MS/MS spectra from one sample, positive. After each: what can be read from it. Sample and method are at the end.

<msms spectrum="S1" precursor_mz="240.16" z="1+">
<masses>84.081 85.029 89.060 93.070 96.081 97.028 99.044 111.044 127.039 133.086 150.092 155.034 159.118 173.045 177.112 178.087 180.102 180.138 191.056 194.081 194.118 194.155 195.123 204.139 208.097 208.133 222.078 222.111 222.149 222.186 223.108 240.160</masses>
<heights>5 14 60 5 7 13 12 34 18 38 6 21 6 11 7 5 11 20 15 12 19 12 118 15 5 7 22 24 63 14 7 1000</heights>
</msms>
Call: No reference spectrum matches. Formula: undetermined. Low-mass fragments fit 133.086 C6H13O3+, 127.039 C6H7O3+, 111.044 C6H7O2+, 99.044 C5H7O2+, 97.028 C5H5O2+, 96.081 C6H10N+, 89.060 C4H9O2+, 85.029 C4H5O2+. Retention 0.7 min.

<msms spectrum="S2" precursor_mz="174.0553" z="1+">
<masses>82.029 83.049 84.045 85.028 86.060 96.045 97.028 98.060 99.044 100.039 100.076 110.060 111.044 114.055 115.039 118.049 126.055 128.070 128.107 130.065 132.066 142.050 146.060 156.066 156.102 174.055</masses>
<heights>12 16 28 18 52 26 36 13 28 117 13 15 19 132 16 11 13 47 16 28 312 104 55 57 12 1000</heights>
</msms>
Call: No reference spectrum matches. Formula: undetermined. Low-mass fragments fit 130.065 C9H8N+, 96.045 C5H6NO+. Retention 1.0 min.

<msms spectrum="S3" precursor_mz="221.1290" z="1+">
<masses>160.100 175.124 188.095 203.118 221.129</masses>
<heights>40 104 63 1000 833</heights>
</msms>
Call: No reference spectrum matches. Formula: undetermined. Retention 3.0 min.

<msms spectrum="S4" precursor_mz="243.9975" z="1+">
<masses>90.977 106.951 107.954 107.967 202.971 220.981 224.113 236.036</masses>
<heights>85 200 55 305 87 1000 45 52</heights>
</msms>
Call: Reads as inorganic or metal-containing ion. Retention 0.6 min.

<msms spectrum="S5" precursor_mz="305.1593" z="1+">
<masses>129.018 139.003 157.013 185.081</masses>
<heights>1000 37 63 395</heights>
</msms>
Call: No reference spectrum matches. Formula: undetermined. Low-mass fragments fit 129.018 C5H5O4+. Retention 9.6 min.

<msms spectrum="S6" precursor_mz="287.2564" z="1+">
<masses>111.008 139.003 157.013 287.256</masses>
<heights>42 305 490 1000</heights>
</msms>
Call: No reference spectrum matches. Formula: undetermined. Retention 9.2 min.

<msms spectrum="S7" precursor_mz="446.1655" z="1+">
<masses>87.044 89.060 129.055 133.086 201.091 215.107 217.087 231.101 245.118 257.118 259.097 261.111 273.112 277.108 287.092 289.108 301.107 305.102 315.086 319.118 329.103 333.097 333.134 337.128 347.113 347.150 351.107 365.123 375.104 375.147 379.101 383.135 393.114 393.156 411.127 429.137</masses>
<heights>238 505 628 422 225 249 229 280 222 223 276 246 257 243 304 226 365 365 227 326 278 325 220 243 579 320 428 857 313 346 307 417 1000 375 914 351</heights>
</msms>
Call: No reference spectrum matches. Formula: undetermined. Low-mass fragments fit 133.086 C6H13O3+, 129.055 C6H9O3+, 89.060 C4H9O2+, 87.044 C4H7O2+. Retention 3.7 min.

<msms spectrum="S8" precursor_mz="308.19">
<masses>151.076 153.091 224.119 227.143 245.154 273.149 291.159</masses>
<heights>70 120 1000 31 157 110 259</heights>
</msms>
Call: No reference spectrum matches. Formula: undetermined. Retention 8.1 min.

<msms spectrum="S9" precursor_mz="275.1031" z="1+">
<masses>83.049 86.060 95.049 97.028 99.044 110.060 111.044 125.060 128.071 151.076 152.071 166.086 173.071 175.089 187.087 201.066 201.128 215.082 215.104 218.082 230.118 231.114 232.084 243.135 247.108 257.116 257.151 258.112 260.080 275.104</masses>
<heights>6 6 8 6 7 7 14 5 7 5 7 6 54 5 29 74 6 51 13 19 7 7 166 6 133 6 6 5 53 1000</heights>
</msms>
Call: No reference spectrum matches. Formula: undetermined. Low-mass fragments fit 111.044 C6H7O2+. Retention 1.0 min.

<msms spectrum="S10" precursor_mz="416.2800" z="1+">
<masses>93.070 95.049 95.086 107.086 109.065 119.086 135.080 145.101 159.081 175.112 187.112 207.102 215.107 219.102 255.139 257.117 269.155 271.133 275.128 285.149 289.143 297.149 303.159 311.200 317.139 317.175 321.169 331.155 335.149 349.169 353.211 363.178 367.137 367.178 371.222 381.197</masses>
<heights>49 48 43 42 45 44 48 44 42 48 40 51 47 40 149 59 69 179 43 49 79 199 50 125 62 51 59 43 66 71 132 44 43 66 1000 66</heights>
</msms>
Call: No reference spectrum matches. Formula: undetermined. Retention 7.9 min.

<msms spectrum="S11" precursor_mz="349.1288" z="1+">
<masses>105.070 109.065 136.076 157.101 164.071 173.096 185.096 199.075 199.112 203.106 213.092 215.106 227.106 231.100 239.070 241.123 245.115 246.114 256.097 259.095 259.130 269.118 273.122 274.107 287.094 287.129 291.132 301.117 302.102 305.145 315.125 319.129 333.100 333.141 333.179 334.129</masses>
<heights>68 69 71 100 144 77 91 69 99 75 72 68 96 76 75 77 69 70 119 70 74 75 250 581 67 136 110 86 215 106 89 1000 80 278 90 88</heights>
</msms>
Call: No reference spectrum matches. Formula: undetermined. Low-mass fragments fit 157.101 C12H13+, 136.076 C8H10NO+, 109.065 C7H9O+, 105.070 C8H9+. Retention 3.9 min.

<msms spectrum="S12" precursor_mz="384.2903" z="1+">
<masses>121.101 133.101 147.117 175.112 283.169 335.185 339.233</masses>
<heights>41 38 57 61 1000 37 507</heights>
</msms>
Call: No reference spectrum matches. Formula: undetermined. Low-mass fragments fit 147.117 C11H15+. Retention 9.4 min.

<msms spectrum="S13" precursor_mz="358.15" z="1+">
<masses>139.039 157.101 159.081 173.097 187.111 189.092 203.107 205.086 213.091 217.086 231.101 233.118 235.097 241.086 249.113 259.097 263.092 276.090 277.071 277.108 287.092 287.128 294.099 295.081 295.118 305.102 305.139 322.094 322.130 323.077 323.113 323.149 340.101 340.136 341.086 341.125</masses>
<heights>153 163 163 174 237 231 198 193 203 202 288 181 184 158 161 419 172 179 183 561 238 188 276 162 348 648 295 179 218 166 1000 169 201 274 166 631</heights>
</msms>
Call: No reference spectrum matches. Formula: undetermined. Low-mass fragments fit 157.101 C12H13+, 139.039 C7H7O3+. Retention 2.9 min.

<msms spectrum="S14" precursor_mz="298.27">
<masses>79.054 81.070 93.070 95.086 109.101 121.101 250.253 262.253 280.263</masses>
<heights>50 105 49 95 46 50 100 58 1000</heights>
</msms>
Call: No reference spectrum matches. Formula: undetermined. Low-mass fragments fit 95.086 C7H11+, 81.070 C6H9+. Retention 9.7 min.

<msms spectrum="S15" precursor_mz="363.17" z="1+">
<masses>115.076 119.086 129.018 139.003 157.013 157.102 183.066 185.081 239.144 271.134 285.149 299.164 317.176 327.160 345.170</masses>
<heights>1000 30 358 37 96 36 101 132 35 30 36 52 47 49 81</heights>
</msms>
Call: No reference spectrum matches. Formula: undetermined. Low-mass fragments fit 157.013 C6H5O5+, 129.018 C5H5O4+, 115.076 C6H11O2+. Retention 7.1 min.

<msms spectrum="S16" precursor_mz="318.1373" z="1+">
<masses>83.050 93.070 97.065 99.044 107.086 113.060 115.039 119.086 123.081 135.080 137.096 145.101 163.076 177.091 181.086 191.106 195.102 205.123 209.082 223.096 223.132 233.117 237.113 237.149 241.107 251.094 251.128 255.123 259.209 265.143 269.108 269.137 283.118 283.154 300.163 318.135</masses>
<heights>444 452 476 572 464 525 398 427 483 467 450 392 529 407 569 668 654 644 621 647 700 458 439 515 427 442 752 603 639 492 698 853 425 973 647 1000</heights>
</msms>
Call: Reads as calcium adduct ion (CaC16H24NO3+). Retention 6.4 min.

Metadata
Source given for the study: environmental samples
Mass spectrometer: Q Exactive
Material: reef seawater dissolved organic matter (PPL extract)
Setting: coral reef, Moorea
Extract: solid-phase extraction (PPL)
Project: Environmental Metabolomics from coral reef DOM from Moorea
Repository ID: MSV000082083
